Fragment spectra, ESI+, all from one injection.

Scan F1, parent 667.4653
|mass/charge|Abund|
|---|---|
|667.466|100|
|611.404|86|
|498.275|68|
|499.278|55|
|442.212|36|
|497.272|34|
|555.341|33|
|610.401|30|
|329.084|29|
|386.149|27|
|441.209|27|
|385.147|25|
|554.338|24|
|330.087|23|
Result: Neutral losses: C4H8 to 611.404. CE 30.

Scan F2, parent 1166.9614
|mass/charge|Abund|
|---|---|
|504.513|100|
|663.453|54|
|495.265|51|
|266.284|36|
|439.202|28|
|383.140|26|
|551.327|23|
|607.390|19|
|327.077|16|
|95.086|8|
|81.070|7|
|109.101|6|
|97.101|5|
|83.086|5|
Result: Fragments with one fitting formula: 109.101 C8H13+, 97.101 C7H13+, 95.086 C7H11+, 81.070 C6H9+. CE 30.

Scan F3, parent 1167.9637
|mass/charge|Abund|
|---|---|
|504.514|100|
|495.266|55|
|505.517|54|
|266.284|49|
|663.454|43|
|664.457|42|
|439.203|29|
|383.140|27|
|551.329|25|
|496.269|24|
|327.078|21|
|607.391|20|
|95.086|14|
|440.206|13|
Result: Fragments with one fitting formula: 95.086 C7H11+. CE 30.

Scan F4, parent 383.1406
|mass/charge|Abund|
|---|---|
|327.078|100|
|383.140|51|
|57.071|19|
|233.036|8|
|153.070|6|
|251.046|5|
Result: The ion is C22H24O4P+. CE 30.

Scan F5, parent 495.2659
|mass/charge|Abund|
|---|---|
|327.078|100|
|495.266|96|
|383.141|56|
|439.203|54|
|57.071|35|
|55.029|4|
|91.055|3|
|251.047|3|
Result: The ion is C30H40O4P+. CE 30.

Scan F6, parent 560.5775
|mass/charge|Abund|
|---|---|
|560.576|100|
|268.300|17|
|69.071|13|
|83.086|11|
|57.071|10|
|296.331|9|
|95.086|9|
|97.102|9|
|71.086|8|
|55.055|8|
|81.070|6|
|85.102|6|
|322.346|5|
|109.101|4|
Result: Best ion formula, uncertain: C38H74NO+. Confidence 0.77. CE 30.
Assigned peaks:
  55.055 C4H7+
  57.071 C4H9+
  69.071 C5H9+
  71.086 C5H11+
  81.070 C6H9+
  83.086 C6H11+
  85.102 C6H13+
  95.086 C7H11+
  97.102 C7H13+
  109.101 C8H13+
  560.576 C38H74NO+ precursor

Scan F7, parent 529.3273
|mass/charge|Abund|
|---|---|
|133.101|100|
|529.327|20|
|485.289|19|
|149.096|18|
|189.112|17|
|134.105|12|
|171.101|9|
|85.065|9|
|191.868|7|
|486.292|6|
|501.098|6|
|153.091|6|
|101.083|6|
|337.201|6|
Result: Fragments with one fitting formula: 133.101 C10H13+, 85.065 C5H9O+. CE 30.

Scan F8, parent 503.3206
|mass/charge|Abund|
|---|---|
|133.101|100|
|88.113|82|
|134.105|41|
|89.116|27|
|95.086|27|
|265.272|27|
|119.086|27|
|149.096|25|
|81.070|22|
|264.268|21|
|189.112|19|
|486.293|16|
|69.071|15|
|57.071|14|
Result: The ion is C29H44NO6+. The selected precursor is its M+1 isotope peak. Confidence 0.97. CE 30.

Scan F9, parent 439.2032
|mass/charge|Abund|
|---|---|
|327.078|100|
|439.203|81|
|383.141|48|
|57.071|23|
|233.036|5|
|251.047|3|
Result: C26H32O4P+; most likely C26H31O4P as [M+H]+. No structure assigned. CE 30.

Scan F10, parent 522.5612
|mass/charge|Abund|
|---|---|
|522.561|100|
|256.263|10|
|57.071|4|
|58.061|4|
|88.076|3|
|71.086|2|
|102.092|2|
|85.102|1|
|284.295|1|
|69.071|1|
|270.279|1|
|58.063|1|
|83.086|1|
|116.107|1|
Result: The ion is C35H72NO+. CE 30.

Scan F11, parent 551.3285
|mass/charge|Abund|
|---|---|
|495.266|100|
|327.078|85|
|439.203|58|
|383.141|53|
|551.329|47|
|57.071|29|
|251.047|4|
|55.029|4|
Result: The ion is C34H48O4P+. CE 30.

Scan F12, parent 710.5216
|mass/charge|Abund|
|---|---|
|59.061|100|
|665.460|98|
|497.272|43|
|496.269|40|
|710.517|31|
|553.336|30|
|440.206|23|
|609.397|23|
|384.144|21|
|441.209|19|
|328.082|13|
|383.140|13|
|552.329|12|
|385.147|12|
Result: Fragments with one fitting formula: 59.061 C2H7N2+. CE 30.

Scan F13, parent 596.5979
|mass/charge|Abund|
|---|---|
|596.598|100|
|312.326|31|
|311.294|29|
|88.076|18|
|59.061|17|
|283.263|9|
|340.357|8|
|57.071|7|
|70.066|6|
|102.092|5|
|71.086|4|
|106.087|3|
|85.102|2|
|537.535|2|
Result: The ion is C38H78NO3+. CE 30.

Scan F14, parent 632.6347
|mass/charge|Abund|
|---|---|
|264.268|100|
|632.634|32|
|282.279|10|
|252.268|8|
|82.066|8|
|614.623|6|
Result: The ion is C42H82NO2+. CE 30.

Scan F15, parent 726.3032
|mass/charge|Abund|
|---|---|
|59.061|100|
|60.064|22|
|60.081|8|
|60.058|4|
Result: Fragments with one fitting formula: 60.081 C3H10N+, 59.061 C2H7N2+. CE 30.
